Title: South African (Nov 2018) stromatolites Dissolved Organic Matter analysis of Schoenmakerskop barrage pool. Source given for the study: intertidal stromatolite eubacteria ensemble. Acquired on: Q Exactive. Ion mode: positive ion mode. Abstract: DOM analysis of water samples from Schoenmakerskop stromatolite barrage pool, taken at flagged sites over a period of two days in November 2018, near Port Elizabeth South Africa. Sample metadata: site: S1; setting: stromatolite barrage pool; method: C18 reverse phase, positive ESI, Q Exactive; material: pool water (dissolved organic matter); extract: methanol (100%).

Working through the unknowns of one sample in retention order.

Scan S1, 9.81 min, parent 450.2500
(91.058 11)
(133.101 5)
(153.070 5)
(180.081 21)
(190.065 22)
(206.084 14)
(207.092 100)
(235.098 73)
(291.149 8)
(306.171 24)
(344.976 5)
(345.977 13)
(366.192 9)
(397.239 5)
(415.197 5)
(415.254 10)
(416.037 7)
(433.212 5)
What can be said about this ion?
Tentatively CCCCC(=O)N(Cc1ccc(-c2ccccc2-c2nn[nH]n2)cc1)C(C(=O)OC)C(C)C (C25H31N5O3, [M+H]+). Likely class: Carboxylic acids and derivatives.
Fragment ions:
133.101 = C10H13+
153.070 = C12H9+
180.081 = C13H10N+
190.065 = C14H8N+
206.084 = C14H10N2+•
207.092 = C14H11N2+
235.098 = C14H11N4+
291.149 = C19H19N2O+
306.171 = C18H20N5+
366.192 = C20H24N5O2+ loss of C5H8O
Ranked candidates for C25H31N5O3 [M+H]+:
CCCCC(=O)N(Cc1ccc(-c2ccccc2-c2nn[nH]n2)cc1)C(C(=O)OC)C(C)C, p=0.56
CCCCC(=O)N(Cc1ccc(-c2ccccc2-c2nn[nH]n2)cc1)C(CCC)C(=O)OC, p=0.04
none of these, p=0.40

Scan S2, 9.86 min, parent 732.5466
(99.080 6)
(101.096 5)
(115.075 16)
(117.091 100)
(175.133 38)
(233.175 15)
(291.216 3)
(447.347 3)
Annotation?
Likely PPG (12), CC(O)COC(C)COC(C)COC(C)COC(C)COC(C)COC(C)COC(C)COC(C)COC(C)COC(C)COC(C)CO (C36H74O13, [M+NH4]+).
Fragment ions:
99.080 = C6H11O+
101.096 = C6H13O+
115.075 = C6H11O2+
117.091 = C6H13O2+
175.133 = C9H19O3+
233.175 = C12H25O4+
Ranked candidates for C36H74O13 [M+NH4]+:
PPG (12), CC(O)COC(C)COC(C)COC(C)COC(C)COC(C)COC(C)COC(C)COC(C)COC(C)COC(C)COC(C)CO, p=0.89
none of these, p=0.11

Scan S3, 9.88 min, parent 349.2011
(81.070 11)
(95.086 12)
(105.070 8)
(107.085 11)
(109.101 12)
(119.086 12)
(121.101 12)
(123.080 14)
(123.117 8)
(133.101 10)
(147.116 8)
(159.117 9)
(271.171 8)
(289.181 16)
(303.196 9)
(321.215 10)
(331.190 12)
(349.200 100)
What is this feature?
Likely formula C20H28O5 ([M+H]+, ion C20H29O5+).
Fragment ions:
81.070 = C6H9+
95.086 = C7H11+
105.070 = C8H9+
107.085 = C8H11+
109.101 = C8H13+
119.086 = C9H11+
121.101 = C9H13+
123.080 = C8H11O+
123.117 = C9H15+
133.101 = C10H13+
147.116 = C11H15+
159.117 = C12H15+
303.196 = C19H27O3+ loss of CH2O2
331.190 = C20H27O4+ loss of H2O
349.200 = precursor

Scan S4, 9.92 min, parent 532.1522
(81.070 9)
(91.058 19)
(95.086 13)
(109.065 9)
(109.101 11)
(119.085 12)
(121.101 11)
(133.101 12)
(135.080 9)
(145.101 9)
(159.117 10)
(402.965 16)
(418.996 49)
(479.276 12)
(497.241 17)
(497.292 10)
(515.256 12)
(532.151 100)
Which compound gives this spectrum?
By mass alone: 159.117 C12H15+, 145.101 C11H13+, 135.080 C9H11O+, 133.101 C10H13+, 121.101 C9H13+, 119.085 C9H11+, 109.101 C8H13+, 109.065 C7H9O+, 95.086 C7H11+, 81.070 C6H9+.

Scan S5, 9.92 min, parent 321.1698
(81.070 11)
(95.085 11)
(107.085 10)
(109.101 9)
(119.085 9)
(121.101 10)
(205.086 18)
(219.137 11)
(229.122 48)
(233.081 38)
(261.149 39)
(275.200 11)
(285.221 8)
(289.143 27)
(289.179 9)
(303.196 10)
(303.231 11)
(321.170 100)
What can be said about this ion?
Likely formula C18H24O5 ([M+H]+, ion C18H25O5+).
Fragment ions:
81.070 = C6H9+
95.085 = C7H11+
107.085 = C8H11+
109.101 = C8H13+
119.085 = C9H11+
121.101 = C9H13+
205.086 = C12H13O3+
219.137 = C14H19O2+
229.122 = C15H17O2+ loss of C3H8O3
233.081 = C13H13O4+ loss of C5H12O
261.149 = C16H21O3+ loss of C2H4O2
289.143 = C17H21O4+ loss of CH4O
321.170 = precursor

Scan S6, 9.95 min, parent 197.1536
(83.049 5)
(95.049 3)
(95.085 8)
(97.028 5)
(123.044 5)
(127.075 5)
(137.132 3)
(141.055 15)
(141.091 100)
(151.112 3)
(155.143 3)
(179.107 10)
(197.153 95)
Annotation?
Likely formula C12H20O2 ([M+H]+, ion C12H21O2+).
Fragment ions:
83.049 = C5H7O+
95.085 = C7H11+
97.028 = C5H5O2+
127.075 = C7H11O2+ loss of C5H10
141.091 = C8H13O2+ loss of C4H8
197.153 = precursor

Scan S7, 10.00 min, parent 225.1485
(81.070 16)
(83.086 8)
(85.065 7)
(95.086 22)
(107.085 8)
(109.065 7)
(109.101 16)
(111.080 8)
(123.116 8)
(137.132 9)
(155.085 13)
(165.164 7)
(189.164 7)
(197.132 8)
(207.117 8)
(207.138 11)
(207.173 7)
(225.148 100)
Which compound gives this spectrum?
Likely formula C13H20O3 ([M+H]+, ion C13H21O3+).
Fragment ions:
81.070 = C6H9+
83.086 = C6H11+
85.065 = C5H9O+
95.086 = C7H11+
107.085 = C8H11+
109.065 = C7H9O+
109.101 = C8H13+
111.080 = C7H11O+
123.116 = C9H15+
137.132 = C10H17+ loss of C3H4O3
155.085 = C12H11+ loss of CH10O3
207.138 = C13H19O2+ loss of H2O
225.148 = precursor

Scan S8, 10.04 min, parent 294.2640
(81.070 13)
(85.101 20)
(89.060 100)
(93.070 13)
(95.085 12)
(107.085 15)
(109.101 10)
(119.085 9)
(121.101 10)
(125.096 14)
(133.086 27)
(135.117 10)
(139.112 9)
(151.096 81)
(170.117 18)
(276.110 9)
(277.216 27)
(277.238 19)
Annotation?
[M+NH4]+ of C15H32O4; a weak lead is 2-[2-(2-nonoxyethoxy)ethoxy]ethanol, CCCCCCCCCOCCOCCOCCO or something close to it.
Fragment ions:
81.070 = C6H9+
85.101 = C6H13+
93.070 = C7H9+
95.085 = C7H11+
107.085 = C8H11+
109.101 = C8H13+
119.085 = C9H11+
121.101 = C9H13+
125.096 = C8H13O+
135.117 = C10H15+
139.112 = C9H15O+
151.096 = C6H15O4+
Ranked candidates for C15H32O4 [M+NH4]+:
2-[2-(2-nonoxyethoxy)ethoxy]ethanol, CCCCCCCCCOCCOCCOCCO, p=0.22
2-[2-(2-nonan-2-yloxyethoxy)ethoxy]ethanol, CCCCCCCC(C)OCCOCCOCCO, p=0.03
none of these, p=0.75
